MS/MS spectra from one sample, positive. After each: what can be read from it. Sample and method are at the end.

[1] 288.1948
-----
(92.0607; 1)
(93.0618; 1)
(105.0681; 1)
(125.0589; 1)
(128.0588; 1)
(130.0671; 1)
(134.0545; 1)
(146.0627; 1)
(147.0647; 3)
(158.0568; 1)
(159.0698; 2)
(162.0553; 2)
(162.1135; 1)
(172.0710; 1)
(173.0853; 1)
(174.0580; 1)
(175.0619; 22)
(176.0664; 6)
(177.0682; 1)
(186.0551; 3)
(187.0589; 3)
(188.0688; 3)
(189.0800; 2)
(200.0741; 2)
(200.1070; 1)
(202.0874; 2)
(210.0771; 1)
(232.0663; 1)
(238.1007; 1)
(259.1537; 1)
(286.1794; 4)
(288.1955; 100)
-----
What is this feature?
The ion is C18H26NO2+. A better scan would help confirm this. Confidence 0.97. Retention time: 9.2 min.
Peaks: 162.0553 C9H8NO2+; 175.0619 C10H9NO2+•; 200.1070 C13H14NO+ (loss of C5H12O); 288.1955 C18H26NO2+ (precursor)

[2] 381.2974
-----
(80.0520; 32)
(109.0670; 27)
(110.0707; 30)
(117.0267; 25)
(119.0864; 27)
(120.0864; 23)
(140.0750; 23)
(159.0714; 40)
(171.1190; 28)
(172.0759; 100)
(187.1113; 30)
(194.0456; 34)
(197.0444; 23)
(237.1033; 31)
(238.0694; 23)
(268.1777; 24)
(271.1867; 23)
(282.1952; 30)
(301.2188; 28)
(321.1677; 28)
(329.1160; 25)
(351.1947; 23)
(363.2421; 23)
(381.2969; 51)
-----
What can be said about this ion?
Best ion formula, uncertain: C21H42NaO4+. Another ion of the same compound would help confirm this. Much of the strong signal is not assigned to this ion. Retention time: 9.2 min.

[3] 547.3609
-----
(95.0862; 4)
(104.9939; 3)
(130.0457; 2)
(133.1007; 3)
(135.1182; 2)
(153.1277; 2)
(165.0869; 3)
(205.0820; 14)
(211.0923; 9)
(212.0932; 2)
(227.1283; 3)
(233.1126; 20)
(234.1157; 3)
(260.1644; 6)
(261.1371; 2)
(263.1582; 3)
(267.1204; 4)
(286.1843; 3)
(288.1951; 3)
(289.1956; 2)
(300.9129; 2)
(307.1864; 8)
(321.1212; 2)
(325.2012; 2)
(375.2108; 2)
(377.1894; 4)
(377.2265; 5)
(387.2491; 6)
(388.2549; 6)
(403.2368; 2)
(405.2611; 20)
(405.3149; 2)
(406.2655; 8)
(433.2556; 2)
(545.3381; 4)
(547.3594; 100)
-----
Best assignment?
Small ions: 153.1277 C10H17O+, 133.1007 C10H13+, 95.0862 C7H11+. Retention time: 9.3 min.

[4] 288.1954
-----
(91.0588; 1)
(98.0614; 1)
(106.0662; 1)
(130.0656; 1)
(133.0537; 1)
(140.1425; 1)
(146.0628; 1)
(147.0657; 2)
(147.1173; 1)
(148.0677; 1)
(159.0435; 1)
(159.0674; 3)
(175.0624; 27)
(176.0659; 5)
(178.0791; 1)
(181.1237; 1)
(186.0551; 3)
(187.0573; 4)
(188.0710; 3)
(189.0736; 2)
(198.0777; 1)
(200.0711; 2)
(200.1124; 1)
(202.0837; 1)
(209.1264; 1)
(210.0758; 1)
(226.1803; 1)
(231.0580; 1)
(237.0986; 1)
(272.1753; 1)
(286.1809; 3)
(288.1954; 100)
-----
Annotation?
The ion is C18H26NO2+. A better scan would help confirm this. Confidence 0.96. Retention time: 9.3 min.
Peaks: 159.0674 C10H9NO+•; 175.0624 C10H9NO2+•; 188.0710 C11H10NO2+; 288.1954 C18H26NO2+ (precursor)

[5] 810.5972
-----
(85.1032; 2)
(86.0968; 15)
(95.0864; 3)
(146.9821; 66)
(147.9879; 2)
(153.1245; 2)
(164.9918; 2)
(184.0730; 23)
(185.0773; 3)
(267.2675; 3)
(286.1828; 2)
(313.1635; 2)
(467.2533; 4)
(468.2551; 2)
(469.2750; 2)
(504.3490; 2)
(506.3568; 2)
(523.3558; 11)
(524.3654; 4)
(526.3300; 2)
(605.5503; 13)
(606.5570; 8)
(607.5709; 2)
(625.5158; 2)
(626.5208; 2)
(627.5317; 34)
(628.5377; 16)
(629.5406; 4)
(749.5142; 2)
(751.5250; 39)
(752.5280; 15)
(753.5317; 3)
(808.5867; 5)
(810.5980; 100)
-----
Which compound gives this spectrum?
The ion is C46H85NO8P+. Likely class: Glycerophospholipids. A better scan would help confirm this. Confidence 0.94. Retention time: 9.3 min.
Peaks: 86.0968 C5H12N+; 184.0730 C5H15NO4P+; 267.2675 C18H35O+; 467.2533 C25H40O6P+; 523.3558 C30H52O5P+; 605.5503 C39H73O4+; 627.5317 C41H71O4+; 751.5250 C43H76O8P+ (loss of C3H9N); 810.5980 C46H85NO8P+ (precursor)

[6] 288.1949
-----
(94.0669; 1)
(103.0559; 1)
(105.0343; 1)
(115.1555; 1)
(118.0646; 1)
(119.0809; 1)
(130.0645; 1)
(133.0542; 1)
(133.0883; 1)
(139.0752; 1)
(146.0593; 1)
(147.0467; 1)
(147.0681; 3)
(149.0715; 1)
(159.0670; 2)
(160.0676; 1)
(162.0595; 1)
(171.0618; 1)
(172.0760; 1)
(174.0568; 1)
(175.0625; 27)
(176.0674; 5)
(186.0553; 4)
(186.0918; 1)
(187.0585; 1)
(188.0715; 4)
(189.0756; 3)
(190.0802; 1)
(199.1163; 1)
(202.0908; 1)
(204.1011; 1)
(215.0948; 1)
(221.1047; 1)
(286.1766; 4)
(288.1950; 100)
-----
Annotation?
The ion is C18H26NO2+. A better scan would help confirm this. Confidence 0.94. Retention time: 9.3 min.
Peaks: 146.0593 C9H8NO+; 147.0681 C9H9NO+•; 172.0760 C11H10NO+; 175.0625 C10H9NO2+•; 288.1950 C18H26NO2+ (precursor)

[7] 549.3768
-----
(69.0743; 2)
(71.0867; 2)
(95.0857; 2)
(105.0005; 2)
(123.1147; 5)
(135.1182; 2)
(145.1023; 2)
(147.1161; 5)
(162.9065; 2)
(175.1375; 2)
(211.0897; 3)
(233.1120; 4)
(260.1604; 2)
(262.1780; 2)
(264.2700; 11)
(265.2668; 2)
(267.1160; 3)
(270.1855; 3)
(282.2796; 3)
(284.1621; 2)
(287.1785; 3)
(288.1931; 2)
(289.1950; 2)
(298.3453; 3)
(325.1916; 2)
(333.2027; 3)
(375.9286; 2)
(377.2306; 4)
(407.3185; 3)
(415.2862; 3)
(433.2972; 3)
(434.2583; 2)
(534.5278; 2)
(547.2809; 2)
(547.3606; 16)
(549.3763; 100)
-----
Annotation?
Best ion formula, uncertain: C32H53O7+. A better scan would help confirm this. Retention time: 9.3 min.

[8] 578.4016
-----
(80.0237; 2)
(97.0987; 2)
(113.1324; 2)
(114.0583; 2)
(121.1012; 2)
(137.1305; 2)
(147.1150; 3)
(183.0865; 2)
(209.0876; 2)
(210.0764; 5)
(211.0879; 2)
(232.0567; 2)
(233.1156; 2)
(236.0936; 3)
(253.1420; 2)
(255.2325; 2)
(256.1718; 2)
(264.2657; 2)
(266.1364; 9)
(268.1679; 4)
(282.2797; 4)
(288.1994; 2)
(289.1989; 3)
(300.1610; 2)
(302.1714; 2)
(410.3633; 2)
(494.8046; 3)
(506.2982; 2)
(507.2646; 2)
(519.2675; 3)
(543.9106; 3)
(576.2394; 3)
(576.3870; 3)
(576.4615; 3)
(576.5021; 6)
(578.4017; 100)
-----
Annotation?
Small ions: 121.1012 C9H13+, 113.1324 C8H17+, 80.0237 C3H2N3+. Retention time: 9.4 min.

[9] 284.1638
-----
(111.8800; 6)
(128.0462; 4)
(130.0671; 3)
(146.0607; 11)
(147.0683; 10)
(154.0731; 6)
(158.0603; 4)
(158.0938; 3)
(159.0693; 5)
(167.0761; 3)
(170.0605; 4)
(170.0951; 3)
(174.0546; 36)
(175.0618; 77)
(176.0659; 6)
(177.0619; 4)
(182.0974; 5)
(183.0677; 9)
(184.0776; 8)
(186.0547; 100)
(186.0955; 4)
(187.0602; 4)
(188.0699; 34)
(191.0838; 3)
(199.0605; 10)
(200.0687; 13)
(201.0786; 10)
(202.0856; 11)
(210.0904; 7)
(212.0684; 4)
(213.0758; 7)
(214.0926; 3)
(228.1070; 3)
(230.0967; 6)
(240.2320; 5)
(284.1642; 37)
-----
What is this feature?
Best ion formula, uncertain: C18H22NO2+. The call may need more than this one scan. Confidence 0.77. Retention time: 9.4 min.
Chance of each structure for C18H21NO2 [M+H]+: CCCCCC=CC=Cc1cc(=O)c2ccccc2n1O (in silico) (12%); none of these (88%)
Peaks: 146.0607 C9H8NO+; 174.0546 C10H8NO2+; 175.0618 C10H9NO2+•; 186.0547 C11H8NO2+ (loss of C7H14); 188.0699 C11H10NO2+ (loss of C7H12); 202.0856 C12H12NO2+ (loss of C6H10); 210.0904 C14H12NO+ (loss of C4H10O); 284.1642 C18H22NO2+ (precursor)

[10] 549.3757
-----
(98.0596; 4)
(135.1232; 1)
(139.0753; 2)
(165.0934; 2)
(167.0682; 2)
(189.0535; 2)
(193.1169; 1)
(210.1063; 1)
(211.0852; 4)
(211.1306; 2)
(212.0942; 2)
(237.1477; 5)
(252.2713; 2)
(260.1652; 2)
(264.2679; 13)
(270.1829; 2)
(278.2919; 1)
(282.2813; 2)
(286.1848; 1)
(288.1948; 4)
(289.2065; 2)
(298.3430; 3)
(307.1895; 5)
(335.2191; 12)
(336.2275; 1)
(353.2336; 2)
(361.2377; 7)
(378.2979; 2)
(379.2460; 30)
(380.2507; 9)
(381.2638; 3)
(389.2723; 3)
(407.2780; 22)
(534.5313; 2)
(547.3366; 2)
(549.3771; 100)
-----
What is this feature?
Best ion formula, uncertain: C32H53O7+. A better scan would help confirm this. Confidence 0.64. Retention time: 9.5 min.
Peaks: 139.0753 C8H11O2+; 189.0535 C11H9O3+; 237.1477 C14H21O3+; 307.1895 C18H27O4+; 361.2377 C22H33O4+; 379.2460 C22H35O5+; 381.2638 C22H37O5+; 407.2780 C24H39O5+; 549.3771 C32H53O7+ (precursor)

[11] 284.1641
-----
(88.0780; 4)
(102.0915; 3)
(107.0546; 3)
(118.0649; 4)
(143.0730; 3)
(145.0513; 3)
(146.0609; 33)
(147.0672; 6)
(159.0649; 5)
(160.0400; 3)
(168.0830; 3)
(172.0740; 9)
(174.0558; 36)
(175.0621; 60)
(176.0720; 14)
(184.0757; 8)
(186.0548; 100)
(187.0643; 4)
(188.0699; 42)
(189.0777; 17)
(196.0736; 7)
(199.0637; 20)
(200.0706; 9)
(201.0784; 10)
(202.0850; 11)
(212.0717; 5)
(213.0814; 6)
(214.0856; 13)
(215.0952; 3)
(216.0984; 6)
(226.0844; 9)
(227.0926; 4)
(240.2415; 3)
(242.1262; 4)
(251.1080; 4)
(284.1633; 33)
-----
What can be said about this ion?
Best ion formula, uncertain: C18H22NO2+. The call may need more than this one scan. Confidence 0.75. Retention time: 9.5 min.
Chance of each structure for C18H21NO2 [M+H]+: CCCCCC=CC=Cc1cc(=O)c2ccccc2n1O (in silico) (10%); none of these (90%)
Peaks: 175.0621 C10H9NO2+•; 184.0757 C12H10NO+; 186.0548 C11H8NO2+ (loss of C7H14); 188.0699 C11H10NO2+ (loss of C7H12); 189.0777 C11H11NO2+•; 200.0706 C12H10NO2+ (loss of C6H12); 202.0850 C12H12NO2+ (loss of C6H10); 214.0856 C13H12NO2+ (loss of C5H10); 284.1633 C18H22NO2+ (precursor)

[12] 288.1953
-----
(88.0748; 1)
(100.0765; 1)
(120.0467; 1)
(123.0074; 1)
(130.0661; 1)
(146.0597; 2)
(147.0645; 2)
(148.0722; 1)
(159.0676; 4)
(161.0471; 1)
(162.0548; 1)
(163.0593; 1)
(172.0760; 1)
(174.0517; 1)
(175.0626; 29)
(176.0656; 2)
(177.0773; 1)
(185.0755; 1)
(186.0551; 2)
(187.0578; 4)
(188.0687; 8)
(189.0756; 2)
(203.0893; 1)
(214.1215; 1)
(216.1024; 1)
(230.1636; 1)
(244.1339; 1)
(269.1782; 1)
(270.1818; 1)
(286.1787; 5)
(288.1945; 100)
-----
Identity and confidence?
The ion is C18H26NO2+. A better scan would help confirm this. Confidence 0.96. Retention time: 9.5 min.
Peaks: 146.0597 C9H8NO+; 159.0676 C10H9NO+•; 175.0626 C10H9NO2+•; 288.1945 C18H26NO2+ (precursor)

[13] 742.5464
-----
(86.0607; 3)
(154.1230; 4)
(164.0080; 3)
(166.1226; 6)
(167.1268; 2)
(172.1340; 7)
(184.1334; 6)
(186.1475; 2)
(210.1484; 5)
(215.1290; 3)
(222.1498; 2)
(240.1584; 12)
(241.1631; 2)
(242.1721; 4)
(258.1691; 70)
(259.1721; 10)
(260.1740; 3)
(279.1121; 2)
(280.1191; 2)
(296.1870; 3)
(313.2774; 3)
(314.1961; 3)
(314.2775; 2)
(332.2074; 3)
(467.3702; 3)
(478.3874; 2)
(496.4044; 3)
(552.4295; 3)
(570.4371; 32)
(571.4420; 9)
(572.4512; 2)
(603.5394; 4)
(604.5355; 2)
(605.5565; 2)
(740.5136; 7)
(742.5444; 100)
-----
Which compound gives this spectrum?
Small ions: 166.1226 C10H16NO+, 154.1230 C9H16NO+. Retention time: 9.5 min.

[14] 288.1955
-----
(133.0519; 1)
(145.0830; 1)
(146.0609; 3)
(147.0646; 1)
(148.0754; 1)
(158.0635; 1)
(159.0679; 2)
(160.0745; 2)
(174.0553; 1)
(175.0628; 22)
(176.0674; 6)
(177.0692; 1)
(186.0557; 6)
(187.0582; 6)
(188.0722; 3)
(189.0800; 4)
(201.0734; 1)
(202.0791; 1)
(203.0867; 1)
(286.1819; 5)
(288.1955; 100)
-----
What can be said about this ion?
The ion is C18H26NO2+. A better scan would help confirm this. Retention time: 9.6 min.

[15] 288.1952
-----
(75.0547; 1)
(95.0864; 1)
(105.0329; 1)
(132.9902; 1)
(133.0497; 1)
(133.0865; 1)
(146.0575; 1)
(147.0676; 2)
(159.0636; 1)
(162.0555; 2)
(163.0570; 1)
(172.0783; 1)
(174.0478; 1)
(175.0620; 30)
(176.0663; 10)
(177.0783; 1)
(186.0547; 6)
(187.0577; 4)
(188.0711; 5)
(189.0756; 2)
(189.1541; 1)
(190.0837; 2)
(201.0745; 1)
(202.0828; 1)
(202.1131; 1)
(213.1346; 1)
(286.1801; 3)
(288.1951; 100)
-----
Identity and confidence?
The ion is C18H26NO2+. A better scan would help confirm this. Confidence 0.96. Retention time: 9.6 min.
Peaks: 162.0555 C9H8NO2+; 175.0620 C10H9NO2+•; 188.0711 C11H10NO2+; 288.1951 C18H26NO2+ (precursor)

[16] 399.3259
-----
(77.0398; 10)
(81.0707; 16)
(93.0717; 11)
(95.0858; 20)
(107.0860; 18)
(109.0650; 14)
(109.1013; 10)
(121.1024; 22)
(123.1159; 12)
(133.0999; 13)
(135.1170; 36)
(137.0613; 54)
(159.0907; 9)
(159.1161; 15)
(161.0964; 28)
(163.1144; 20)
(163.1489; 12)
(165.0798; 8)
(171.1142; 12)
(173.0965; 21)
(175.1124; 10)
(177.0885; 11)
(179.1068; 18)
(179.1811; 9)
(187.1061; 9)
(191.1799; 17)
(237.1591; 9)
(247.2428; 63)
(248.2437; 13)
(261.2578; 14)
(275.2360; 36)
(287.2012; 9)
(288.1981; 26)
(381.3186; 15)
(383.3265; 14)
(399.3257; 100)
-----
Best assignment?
The ion is C27H43O2+. Retention time: 9.6 min.

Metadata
Organism: Pseudomonas aeruginosa
Instrument: impact
Study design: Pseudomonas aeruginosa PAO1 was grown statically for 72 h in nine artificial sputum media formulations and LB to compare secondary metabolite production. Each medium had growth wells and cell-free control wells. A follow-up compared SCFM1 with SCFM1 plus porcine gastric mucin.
Time: 72 h
Setting: static 24-well plate, 37 C
Medium: Romling artificial sputum medium
Strain: PAO1
Porcine gastric mucin % w/v: 0.5
Title: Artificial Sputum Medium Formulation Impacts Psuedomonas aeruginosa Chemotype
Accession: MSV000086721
